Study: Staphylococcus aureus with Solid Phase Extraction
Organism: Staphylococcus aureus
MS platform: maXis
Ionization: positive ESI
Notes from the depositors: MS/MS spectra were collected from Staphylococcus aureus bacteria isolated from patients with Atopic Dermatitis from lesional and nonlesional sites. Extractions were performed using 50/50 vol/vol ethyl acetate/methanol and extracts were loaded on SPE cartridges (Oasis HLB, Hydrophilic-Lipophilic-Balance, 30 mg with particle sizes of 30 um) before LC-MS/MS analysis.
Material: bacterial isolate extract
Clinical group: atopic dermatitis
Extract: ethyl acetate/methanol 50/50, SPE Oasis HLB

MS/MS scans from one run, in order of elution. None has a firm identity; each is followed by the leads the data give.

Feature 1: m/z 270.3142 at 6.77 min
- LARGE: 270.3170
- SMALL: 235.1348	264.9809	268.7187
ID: Tentative composition C18H40N+.

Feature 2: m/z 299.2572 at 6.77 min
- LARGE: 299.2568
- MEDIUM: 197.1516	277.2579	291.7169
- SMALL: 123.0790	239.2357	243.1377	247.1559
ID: Tentative composition C18H35O3+.

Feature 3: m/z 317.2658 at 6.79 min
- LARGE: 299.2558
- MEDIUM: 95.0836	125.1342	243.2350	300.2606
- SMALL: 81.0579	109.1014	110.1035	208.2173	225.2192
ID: Likely the lipid MG 15:0 (C18H36O4, [M+H]+). This scan alone may not settle the call.
Assigned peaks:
299.2558 = C18H35O3+
225.2192 = C15H29O+
109.1014 = C8H13+
95.0836 = C7H11+

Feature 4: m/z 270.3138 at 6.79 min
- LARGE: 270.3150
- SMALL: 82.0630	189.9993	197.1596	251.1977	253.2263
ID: Tentative composition C18H40N+.

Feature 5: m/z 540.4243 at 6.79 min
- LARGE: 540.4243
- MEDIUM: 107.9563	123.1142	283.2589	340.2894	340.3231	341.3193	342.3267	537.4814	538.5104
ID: Tentative composition C31H58NO6+.

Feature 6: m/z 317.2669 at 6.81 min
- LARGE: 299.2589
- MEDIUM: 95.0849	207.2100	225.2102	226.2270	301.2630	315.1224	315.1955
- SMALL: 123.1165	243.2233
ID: Likely the lipid MG 15:0 (C18H36O4, [M+H]+).
Assigned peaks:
299.2589 = C18H35O3+
207.2100 = C15H27+
123.1165 = C9H15+
95.0849 = C7H11+

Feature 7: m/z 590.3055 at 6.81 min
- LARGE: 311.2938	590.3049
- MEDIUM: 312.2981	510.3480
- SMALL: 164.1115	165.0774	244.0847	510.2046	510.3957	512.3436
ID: Tentative composition C25H52NO10S2+.
Ranked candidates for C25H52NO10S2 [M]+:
0.16 CCCCCCCCCCCCCCCCCC(=O)OCC[N+](C)(CCOS(=O)(=O)O)CCOS(=O)(=O)O (in silico)
0.84 other
Assigned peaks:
590.3049 = C25H52NO10S2+ (precursor)
512.3436 = C24H50NO10+
510.3480 = C25H52NO7S+
311.2938 = C20H39O2+
244.0847 = C7H18NO6S+
164.1115 = C7H18NOS+

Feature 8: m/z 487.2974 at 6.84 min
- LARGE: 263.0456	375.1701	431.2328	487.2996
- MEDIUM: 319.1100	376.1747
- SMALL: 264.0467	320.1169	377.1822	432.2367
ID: Tentatively CC(C)(C)c1cc2c(c(C(C)(C)C)c1)OP(=O)(O)Oc1c(cc(C(C)(C)C)cc1C(C)(C)C)C2 (C29H43O4P, [M+H]+). Likely class: Organic phosphoric acids and derivatives.
Ranked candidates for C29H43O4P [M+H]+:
0.55 CC(C)(C)c1cc2c(c(C(C)(C)C)c1)OP(=O)(O)Oc1c(cc(C(C)(C)C)cc1C(C)(C)C)C2
0.03 COP1(=O)Oc2c(cc(C(C)(C)C)cc2C(C)(C)C)-c2cc(C(C)(C)C)cc(C(C)(C)C)c2O1
0.03 CC(C)(C)c1cc(C(C)(C)C)c2cc1Cc1cc(c(C(C)(C)C)cc1C(C)(C)C)OP(=O)(O)O2
0.39 other
Assigned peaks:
487.2996 = C29H44O4P+ (precursor)
431.2328 = C25H36O4P+
377.1822 = C21H30O4P+
375.1701 = C21H28O4P+
319.1100 = C17H20O4P+

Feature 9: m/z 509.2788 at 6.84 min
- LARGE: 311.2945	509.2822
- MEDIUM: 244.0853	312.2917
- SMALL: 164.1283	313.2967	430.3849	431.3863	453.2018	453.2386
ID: Tentative composition C29H43NaO4P+. Another ion of the same compound would help confirm this.

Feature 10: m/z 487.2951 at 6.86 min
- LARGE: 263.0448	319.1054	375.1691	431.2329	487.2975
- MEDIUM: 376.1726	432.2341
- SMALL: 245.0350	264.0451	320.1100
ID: Tentatively CC(C)(C)c1cc2c(c(C(C)(C)C)c1)OP(=O)(O)Oc1c(cc(C(C)(C)C)cc1C(C)(C)C)C2 (C29H43O4P, [M+H]+). Likely class: Organic phosphoric acids and derivatives.
Ranked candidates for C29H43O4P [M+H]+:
0.56 CC(C)(C)c1cc2c(c(C(C)(C)C)c1)OP(=O)(O)Oc1c(cc(C(C)(C)C)cc1C(C)(C)C)C2
0.03 COP1(=O)Oc2c(cc(C(C)(C)C)cc2C(C)(C)C)-c2cc(C(C)(C)C)cc(C(C)(C)C)c2O1
0.03 CC(C)(C)c1cc(C(C)(C)C)c2cc1Cc1cc(c(C(C)(C)C)cc1C(C)(C)C)OP(=O)(O)O2
0.38 other
Assigned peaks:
487.2975 = C29H44O4P+ (precursor)
431.2329 = C25H36O4P+
375.1691 = C21H28O4P+
319.1054 = C17H20O4P+
263.0448 = C13H12O4P+

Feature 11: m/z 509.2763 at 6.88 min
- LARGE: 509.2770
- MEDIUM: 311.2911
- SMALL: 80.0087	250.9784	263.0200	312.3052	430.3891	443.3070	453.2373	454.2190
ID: Tentative composition C29H43NaO4P+. Another ion of the same compound would help confirm this.

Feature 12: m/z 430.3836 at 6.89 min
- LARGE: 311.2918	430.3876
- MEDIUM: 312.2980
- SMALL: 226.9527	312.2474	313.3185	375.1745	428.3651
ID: Tentatively bis(2-hydroxyethyl)-methyl-(2-octadecanoyloxyethyl)azanium, CCCCCCCCCCCCCCCCCC(=O)OCC[N+](C)(CCO)CCO or a related isomer (C25H52NO4, [M]+).
Ranked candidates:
0.60 bis(2-hydroxyethyl)-methyl-(2-octadecanoyloxyethyl)azanium, CCCCCCCCCCCCCCCCCC(=O)OCC[N+](C)(CCO)CCO as [M]+
0.04 2-(2-prop-2-enoxyethoxy)ethyl octadecanoate, C=CCOCCOCCOC(=O)CCCCCCCCCCCCCCCCC as [M+NH4]+
0.03 2-[2-[2-(methylamino)ethoxy]ethoxy]ethyl octadecanoate, CCCCCCCCCCCCCCCCCC(=O)OCCOCCOCCNC as [M+H]+
0.33 other
Assigned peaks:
430.3876 = C25H52NO4+ (precursor)
311.2918 = C20H39O2+

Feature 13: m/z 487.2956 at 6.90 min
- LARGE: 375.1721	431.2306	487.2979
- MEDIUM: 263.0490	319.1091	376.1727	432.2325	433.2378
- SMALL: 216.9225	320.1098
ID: Tentatively CC(C)(C)c1cc2c(c(C(C)(C)C)c1)OP(=O)(O)Oc1c(cc(C(C)(C)C)cc1C(C)(C)C)C2 (C29H43O4P, [M+H]+).
Ranked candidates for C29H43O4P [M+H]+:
0.55 CC(C)(C)c1cc2c(c(C(C)(C)C)c1)OP(=O)(O)Oc1c(cc(C(C)(C)C)cc1C(C)(C)C)C2
0.03 COP1(=O)Oc2c(cc(C(C)(C)C)cc2C(C)(C)C)-c2cc(C(C)(C)C)cc(C(C)(C)C)c2O1
0.03 CC(C)(C)c1cc(C(C)(C)C)c2cc1Cc1cc(c(C(C)(C)C)cc1C(C)(C)C)OP(=O)(O)O2
0.39 other
Assigned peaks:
487.2979 = C29H44O4P+ (precursor)
431.2306 = C25H36O4P+
375.1721 = C21H28O4P+
319.1091 = C17H20O4P+

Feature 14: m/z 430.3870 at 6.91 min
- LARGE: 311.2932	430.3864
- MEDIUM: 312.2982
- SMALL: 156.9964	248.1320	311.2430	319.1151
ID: Tentative composition C25H52NO4+.
Ranked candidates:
0.23 bis(2-hydroxyethyl)-methyl-(2-octadecanoyloxyethyl)azanium, CCCCCCCCCCCCCCCCCC(=O)OCC[N+](C)(CCO)CCO as [M]+
0.07 2-(2-prop-2-enoxyethoxy)ethyl octadecanoate, C=CCOCCOCCOC(=O)CCCCCCCCCCCCCCCCC as [M+NH4]+
0.70 other
Assigned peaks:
430.3864 = C25H52NO4+ (precursor)
311.2932 = C20H39O2+

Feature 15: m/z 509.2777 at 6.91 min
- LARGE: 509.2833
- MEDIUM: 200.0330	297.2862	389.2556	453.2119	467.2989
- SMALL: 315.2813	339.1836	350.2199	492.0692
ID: Tentative composition C29H43NaO4P+. Another ion of the same compound would help confirm this.

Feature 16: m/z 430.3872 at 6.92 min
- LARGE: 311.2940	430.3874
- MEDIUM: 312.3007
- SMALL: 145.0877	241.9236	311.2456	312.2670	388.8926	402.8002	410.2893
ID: Tentative composition C25H52NO4+. This scan alone may not settle the call.
Assigned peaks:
430.3874 = C25H52NO4+ (precursor)
311.2940 = C20H39O2+

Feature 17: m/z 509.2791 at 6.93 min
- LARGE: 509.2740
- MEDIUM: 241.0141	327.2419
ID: Tentatively CC(C)(C)c1cc2c(c(C(C)(C)C)c1)OP(=O)(O)Oc1c(cc(C(C)(C)C)cc1C(C)(C)C)C2 (C29H43O4P, [M+Na]+). Likely class: Organic phosphoric acids and derivatives. Another ion of the same compound would help confirm this.

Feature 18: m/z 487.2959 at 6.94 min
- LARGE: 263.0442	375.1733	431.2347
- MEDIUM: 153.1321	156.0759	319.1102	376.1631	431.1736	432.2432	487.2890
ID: Tentatively CC(C)(C)c1cc2c(c(C(C)(C)C)c1)OP(=O)(O)Oc1c(cc(C(C)(C)C)cc1C(C)(C)C)C2 (C29H43O4P, [M+H]+). Likely class: Organic phosphoric acids and derivatives.
Ranked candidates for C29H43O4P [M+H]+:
0.53 CC(C)(C)c1cc2c(c(C(C)(C)C)c1)OP(=O)(O)Oc1c(cc(C(C)(C)C)cc1C(C)(C)C)C2
0.03 COP1(=O)Oc2c(cc(C(C)(C)C)cc2C(C)(C)C)-c2cc(C(C)(C)C)cc(C(C)(C)C)c2O1
0.03 CC(C)(C)c1cc(C(C)(C)C)c2cc1Cc1cc(c(C(C)(C)C)cc1C(C)(C)C)OP(=O)(O)O2
0.41 other
Assigned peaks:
431.2347 = C25H36O4P+
375.1733 = C21H28O4P+
319.1102 = C17H20O4P+
263.0442 = C13H12O4P+

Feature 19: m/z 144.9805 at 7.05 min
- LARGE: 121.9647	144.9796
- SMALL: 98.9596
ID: Reads as iron adduct ion (FeC3H7NO2+). This scan alone may not settle the call.

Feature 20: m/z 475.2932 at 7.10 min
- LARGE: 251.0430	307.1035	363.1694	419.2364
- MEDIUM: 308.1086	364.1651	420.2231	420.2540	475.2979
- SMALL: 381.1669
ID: C28H44O4P+; most likely C28H43O4P as [M+H]+. No structure assigned. Likely class: Organic phosphoric acids and derivatives.
Ranked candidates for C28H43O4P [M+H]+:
0.30 bis(2,4-ditert-butylphenyl) hydrogen phosphate, CC(C)(C)c1ccc(OP(=O)(O)Oc2ccc(C(C)(C)C)cc2C(C)(C)C)c(C(C)(C)C)c1
0.07 bis(2,6-ditert-butylphenyl) hydrogen phosphate, CC(C)(C)c1cccc(C(C)(C)C)c1OP(=O)(O)Oc1c(C(C)(C)C)cccc1C(C)(C)C
0.04 CC(C)(C)CC(C)(C)c1ccc(OP(=O)(O)Oc2ccc(C(C)(C)CC(C)(C)C)cc2)cc1
0.03 bis(3,5-ditert-butylphenyl) hydrogen phosphate, CC(C)(C)c1cc(OP(=O)(O)Oc2cc(C(C)(C)C)cc(C(C)(C)C)c2)cc(C(C)(C)C)c1
0.56 other
Assigned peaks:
475.2979 = C28H44O4P+ (precursor)
419.2364 = C24H36O4P+
363.1694 = C20H28O4P+
251.0430 = C12H12O4P+

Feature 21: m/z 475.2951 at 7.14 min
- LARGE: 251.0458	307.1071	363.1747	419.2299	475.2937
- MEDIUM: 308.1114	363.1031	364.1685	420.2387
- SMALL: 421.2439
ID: Tentatively bis(2,4-ditert-butylphenyl) hydrogen phosphate, CC(C)(C)c1ccc(OP(=O)(O)Oc2ccc(C(C)(C)C)cc2C(C)(C)C)c(C(C)(C)C)c1 (C28H43O4P, [M+H]+). Likely class: Organic phosphoric acids and derivatives.
Ranked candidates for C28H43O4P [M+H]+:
0.56 bis(2,4-ditert-butylphenyl) hydrogen phosphate, CC(C)(C)c1ccc(OP(=O)(O)Oc2ccc(C(C)(C)C)cc2C(C)(C)C)c(C(C)(C)C)c1
0.44 other
Assigned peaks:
475.2937 = C28H44O4P+ (precursor)
419.2299 = C24H36O4P+
363.1747 = C20H28O4P+
307.1071 = C16H20O4P+

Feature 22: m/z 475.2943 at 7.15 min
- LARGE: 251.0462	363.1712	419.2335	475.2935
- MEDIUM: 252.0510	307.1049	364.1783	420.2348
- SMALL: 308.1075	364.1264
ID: Tentatively bis(2,4-ditert-butylphenyl) hydrogen phosphate, CC(C)(C)c1ccc(OP(=O)(O)Oc2ccc(C(C)(C)C)cc2C(C)(C)C)c(C(C)(C)C)c1 (C28H43O4P, [M+H]+).
Ranked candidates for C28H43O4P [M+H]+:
0.56 bis(2,4-ditert-butylphenyl) hydrogen phosphate, CC(C)(C)c1ccc(OP(=O)(O)Oc2ccc(C(C)(C)C)cc2C(C)(C)C)c(C(C)(C)C)c1
0.44 other
Assigned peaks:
475.2935 = C28H44O4P+ (precursor)
419.2335 = C24H36O4P+
363.1712 = C20H28O4P+
307.1049 = C16H20O4P+

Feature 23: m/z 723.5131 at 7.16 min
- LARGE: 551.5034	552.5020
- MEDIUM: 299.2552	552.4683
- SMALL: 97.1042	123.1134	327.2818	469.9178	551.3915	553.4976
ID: Tentative composition C38H76O10P+.
Assigned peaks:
551.5034 = C35H67O4+
299.2552 = C18H35O3+

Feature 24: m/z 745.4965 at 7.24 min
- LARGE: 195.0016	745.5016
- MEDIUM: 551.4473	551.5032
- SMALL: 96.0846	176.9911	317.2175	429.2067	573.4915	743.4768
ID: Tentative composition C38H75NaO10P+.
Assigned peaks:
745.5016 = C38H75NaO10P+ (precursor)
573.4915 = C37H65O4+
317.2175 = C15H35NaO3P+
195.0016 = C3H9NaO6P+
176.9911 = C3H7NaO5P+

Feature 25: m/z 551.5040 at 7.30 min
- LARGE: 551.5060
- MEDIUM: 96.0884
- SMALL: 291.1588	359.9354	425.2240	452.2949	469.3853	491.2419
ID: Tentative composition C36H63N4+.

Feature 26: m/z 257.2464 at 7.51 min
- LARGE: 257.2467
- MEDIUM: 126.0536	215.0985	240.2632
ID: Tentative composition C16H33O2+.

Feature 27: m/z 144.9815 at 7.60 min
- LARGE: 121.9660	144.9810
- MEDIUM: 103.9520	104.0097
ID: Tentative composition C2H7ClO3P+.

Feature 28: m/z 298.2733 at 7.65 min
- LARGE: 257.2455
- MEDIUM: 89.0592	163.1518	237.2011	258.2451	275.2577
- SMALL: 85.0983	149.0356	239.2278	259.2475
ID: Tentative composition C18H36NO2+.
Assigned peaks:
257.2455 = C16H33O2+

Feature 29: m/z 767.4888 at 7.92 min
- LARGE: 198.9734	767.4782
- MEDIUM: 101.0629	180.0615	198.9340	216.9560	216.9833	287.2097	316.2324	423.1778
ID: Tentative composition C40H73NaO10P+. This scan alone may not settle the call.

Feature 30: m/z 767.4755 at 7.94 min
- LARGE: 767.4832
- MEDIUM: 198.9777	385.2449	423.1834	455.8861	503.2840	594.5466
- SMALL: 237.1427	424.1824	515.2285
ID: Tentative composition C40H73NaO10P+. This scan alone may not settle the call.

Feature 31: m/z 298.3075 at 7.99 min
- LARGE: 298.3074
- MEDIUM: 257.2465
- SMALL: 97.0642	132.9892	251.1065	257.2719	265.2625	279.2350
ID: The ion is C19H40NO+. This scan alone may not settle the call.

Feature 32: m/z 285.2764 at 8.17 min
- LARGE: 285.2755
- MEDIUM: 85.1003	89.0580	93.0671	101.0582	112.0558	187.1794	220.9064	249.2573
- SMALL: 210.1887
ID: The ion is C18H37O2+. This scan alone may not settle the call.

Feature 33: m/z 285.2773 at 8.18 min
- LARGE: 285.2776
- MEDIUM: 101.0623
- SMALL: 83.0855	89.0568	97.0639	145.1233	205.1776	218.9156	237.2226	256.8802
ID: Tentative composition C18H37O2+.

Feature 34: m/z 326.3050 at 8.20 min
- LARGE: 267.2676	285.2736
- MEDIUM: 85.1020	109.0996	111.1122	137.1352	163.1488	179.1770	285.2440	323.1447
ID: Tentative composition C20H40NO2+.
